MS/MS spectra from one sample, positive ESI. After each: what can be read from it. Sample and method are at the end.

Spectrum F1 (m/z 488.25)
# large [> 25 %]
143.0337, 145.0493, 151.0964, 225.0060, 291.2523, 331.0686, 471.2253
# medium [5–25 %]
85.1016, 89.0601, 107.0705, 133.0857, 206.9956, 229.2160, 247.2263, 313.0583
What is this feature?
Fragments with one fitting formula: 107.0705 C4H11O3+, 89.0601 C4H9O2+, 85.1016 C6H13+. Possible markers: 89.0601 (polyethylene glycol unit). Retention 5.7 min.

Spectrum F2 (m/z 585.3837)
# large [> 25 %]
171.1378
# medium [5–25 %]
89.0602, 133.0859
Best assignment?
Fragments with one fitting formula: 89.0602 C4H9O2+. Retention 5.7 min.

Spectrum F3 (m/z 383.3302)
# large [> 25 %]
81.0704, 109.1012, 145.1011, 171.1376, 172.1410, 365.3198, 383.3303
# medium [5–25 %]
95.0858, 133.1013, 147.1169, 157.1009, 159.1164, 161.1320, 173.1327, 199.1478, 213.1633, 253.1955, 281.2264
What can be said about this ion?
Fragments with one fitting formula: 161.1320 C12H17+, 159.1164 C12H15+, 157.1009 C12H13+, 147.1169 C11H15+, 145.1011 C11H13+, 109.1012 C8H13+, 95.0858 C7H11+, 81.0704 C6H9+. Retention 5.8 min.

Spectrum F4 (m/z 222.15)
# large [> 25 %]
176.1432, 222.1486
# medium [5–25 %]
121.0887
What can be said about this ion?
No confident match or formula. Retention 5.5 min.

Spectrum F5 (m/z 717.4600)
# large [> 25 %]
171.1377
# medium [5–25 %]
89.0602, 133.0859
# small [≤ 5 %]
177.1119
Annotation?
Fragments with one fitting formula: 89.0602 C4H9O2+. Retention 5.6 min.

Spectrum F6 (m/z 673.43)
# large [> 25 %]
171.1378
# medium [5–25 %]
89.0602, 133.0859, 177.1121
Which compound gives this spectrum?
Fragments with one fitting formula: 89.0602 C4H9O2+. Retention 5.7 min.

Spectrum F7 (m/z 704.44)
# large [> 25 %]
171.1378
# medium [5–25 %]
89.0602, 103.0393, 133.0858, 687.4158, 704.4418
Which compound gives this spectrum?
Fragments with one fitting formula: 103.0393 C4H7O3+, 89.0602 C4H9O2+. Retention 5.7 min.

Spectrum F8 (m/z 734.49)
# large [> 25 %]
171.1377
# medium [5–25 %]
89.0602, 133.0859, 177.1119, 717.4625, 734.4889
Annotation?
Fragments with one fitting formula: 89.0602 C4H9O2+. Possible markers: 89.0602 (polyethylene glycol unit). Retention 5.6 min.

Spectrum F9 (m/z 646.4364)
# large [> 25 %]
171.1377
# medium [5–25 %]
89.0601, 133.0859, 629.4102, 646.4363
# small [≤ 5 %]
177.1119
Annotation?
Fragments with one fitting formula: 89.0601 C4H9O2+. Retention 5.6 min.

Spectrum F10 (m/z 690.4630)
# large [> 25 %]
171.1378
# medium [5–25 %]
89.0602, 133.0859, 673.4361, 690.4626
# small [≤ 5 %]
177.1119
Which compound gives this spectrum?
Fragments with one fitting formula: 89.0602 C4H9O2+. Retention 5.6 min.

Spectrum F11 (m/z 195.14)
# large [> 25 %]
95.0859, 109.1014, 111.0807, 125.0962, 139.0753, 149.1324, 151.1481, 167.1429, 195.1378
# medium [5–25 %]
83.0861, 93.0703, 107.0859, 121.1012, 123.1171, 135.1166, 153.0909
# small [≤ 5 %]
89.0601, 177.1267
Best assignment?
Fragments with one fitting formula: 123.1171 C9H15+, 111.0807 C7H11O+, 109.1014 C8H13+, 107.0859 C8H11+, 95.0859 C7H11+, 93.0703 C7H9+, 83.0861 C6H11+. Retention 5.7 min.

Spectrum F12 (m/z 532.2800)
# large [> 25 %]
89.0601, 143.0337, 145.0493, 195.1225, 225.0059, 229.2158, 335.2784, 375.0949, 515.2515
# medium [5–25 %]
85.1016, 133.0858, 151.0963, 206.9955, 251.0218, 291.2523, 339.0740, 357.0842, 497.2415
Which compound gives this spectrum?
Fragments with one fitting formula: 89.0601 C4H9O2+, 85.1016 C6H13+. Possible markers: 89.0601 (polyethylene glycol unit). Retention 5.8 min.

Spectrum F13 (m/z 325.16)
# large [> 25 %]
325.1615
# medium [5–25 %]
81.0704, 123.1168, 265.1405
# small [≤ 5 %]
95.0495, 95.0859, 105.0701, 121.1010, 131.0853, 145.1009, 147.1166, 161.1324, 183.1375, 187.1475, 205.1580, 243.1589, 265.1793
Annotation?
Fragments with one fitting formula: 147.1166 C11H15+, 123.1168 C9H15+, 95.0495 C6H7O+, 81.0704 C6H9+. Retention 5.8 min.

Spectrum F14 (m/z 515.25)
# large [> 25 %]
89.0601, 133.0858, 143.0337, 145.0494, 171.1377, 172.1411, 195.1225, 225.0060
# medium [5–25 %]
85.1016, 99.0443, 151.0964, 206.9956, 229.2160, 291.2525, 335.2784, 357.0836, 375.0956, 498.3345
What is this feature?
Fragments with one fitting formula: 99.0443 C5H7O2+, 89.0601 C4H9O2+, 85.1016 C6H13+. Possible markers: 89.0601 (polyethylene glycol unit). Retention 5.8 min.

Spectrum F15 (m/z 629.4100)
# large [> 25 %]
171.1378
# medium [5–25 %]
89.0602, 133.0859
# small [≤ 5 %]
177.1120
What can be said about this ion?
Fragments with one fitting formula: 89.0602 C4H9O2+. Retention 5.7 min.

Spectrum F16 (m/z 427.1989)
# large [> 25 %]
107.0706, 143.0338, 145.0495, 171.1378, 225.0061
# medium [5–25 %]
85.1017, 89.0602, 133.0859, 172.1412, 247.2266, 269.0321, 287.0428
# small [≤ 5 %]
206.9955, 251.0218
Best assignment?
Fragments with one fitting formula: 107.0706 C4H11O3+, 89.0602 C4H9O2+, 85.1017 C6H13+. Possible markers: 89.0602 (polyethylene glycol unit). Retention 5.7 min.

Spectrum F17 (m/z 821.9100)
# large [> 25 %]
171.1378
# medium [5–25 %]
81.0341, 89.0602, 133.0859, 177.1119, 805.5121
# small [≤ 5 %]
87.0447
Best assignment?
Fragments with one fitting formula: 89.0602 C4H9O2+, 81.0341 C5H5O+. Possible markers: 89.0602 (polyethylene glycol unit). Retention 5.6 min.

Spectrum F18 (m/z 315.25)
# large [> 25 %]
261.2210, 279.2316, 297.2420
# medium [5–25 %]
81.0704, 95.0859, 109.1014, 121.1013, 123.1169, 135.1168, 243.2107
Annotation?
Fragments with one fitting formula: 109.1014 C8H13+, 95.0859 C7H11+, 81.0704 C6H9+. Retention 5.7 min.

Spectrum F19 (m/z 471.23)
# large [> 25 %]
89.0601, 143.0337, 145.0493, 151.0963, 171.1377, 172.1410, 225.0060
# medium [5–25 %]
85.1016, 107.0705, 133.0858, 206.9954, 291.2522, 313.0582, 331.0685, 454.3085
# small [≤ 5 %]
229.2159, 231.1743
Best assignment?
Fragments with one fitting formula: 107.0705 C4H11O3+, 89.0601 C4H9O2+, 85.1016 C6H13+. Possible markers: 89.0601 (polyethylene glycol unit). Retention 5.8 min.

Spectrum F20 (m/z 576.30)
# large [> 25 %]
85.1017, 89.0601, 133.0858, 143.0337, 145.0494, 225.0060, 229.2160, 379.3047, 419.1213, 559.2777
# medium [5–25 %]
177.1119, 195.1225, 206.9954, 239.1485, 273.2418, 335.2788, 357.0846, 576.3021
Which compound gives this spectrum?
Fragments with one fitting formula: 89.0601 C4H9O2+, 85.1017 C6H13+. Possible markers: 89.0601 (polyethylene glycol unit). Retention 5.8 min.

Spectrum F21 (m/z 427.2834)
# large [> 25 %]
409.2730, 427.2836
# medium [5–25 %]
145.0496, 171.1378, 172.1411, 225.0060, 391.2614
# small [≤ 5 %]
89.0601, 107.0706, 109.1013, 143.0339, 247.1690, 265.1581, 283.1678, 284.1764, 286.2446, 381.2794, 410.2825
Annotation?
Fragments with one fitting formula: 109.1013 C8H13+, 107.0706 C4H11O3+, 89.0601 C4H9O2+. Retention 5.8 min.

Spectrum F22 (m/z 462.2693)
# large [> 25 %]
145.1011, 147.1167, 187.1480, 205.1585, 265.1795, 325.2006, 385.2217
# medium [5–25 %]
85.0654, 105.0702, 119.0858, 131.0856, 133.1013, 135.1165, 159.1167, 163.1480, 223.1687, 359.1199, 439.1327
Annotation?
Fragments with one fitting formula: 163.1480 C12H19+, 159.1167 C12H15+, 147.1167 C11H15+, 145.1011 C11H13+, 131.0856 C10H11+, 119.0858 C9H11+, 105.0702 C8H9+, 85.0654 C5H9O+. Retention 5.6 min.

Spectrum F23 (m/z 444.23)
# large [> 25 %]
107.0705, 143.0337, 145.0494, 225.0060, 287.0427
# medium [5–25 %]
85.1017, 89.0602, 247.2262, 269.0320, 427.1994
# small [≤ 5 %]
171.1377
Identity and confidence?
Fragments with one fitting formula: 107.0705 C4H11O3+, 89.0602 C4H9O2+, 85.1017 C6H13+. Possible markers: 89.0602 (polyethylene glycol unit). Retention 5.7 min.

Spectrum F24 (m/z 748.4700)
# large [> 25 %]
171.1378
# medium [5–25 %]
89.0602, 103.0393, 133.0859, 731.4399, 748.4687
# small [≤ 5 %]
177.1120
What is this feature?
Fragments with one fitting formula: 103.0393 C4H7O3+, 89.0602 C4H9O2+. Retention 5.7 min.

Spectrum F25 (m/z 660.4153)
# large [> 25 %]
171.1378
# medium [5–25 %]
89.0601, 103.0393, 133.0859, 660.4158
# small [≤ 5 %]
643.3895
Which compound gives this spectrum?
Fragments with one fitting formula: 103.0393 C4H7O3+, 89.0601 C4H9O2+. Retention 5.7 min.

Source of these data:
Species: Homo sapiens
Mass spectrometer: Q Exactive
Method: Q Exactive
Material: feces
Dataset: AMG SeedGrant
Accession: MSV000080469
